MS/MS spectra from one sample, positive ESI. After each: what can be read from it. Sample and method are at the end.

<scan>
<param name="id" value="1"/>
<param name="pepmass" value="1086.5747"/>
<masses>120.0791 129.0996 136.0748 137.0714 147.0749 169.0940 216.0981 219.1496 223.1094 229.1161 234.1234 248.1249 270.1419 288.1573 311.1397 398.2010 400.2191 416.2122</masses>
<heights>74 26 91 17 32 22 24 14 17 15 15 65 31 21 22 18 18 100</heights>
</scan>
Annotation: Fragments with one fitting formula: 147.0749 C5H11N2O3+. No formula scored well. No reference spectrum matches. Retention time: 6.1 min.

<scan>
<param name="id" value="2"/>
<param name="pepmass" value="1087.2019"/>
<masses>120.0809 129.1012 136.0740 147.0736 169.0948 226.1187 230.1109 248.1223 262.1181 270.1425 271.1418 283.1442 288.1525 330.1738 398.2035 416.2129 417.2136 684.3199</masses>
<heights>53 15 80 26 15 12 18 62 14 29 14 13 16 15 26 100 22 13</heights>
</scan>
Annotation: Fragments with one fitting formula: 120.0809 C8H10N+. Commonly read as 120.0809 (phenylalanine immonium), though other structures fit. No formula scored well. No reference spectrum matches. Retention time: 6.1 min.

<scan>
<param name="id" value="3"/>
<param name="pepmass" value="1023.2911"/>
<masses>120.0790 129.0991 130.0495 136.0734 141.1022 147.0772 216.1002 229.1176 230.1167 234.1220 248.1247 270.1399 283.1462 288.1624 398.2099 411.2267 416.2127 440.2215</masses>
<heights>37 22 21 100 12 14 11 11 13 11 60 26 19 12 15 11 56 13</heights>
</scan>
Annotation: Fragments with one fitting formula: 130.0495 C5H8NO3+. No formula scored well. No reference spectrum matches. Retention time: 6.1 min.

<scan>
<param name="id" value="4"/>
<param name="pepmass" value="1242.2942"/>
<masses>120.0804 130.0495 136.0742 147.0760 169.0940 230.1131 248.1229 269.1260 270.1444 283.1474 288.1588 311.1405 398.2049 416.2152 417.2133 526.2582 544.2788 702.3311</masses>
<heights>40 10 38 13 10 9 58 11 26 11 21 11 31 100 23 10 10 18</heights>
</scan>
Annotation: Fragments with one fitting formula: 130.0495 C5H8NO3+, 120.0804 C8H10N+. Commonly read as 120.0804 (phenylalanine immonium), though other structures fit. No formula scored well. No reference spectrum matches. Retention time: 6.1 min.

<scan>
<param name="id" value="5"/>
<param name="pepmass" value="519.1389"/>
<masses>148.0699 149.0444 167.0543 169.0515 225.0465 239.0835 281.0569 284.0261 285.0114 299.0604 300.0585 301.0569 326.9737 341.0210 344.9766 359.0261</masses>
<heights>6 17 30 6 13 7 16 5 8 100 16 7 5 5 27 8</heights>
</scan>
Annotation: Reads as siloxane background ion. Retention time: 10.2 min.

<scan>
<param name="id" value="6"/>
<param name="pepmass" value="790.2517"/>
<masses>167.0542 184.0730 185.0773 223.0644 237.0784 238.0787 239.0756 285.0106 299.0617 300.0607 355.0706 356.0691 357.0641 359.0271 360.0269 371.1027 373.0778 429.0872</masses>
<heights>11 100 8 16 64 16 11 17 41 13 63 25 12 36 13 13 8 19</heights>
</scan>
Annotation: Reads as siloxane background ion. Retention time: 10.3 min.

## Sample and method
Instrument: maXis
Sample: run type: blank
Data set: S aureus infection biomarkers
Tags: GNPS, Metabolomics, plasma, human
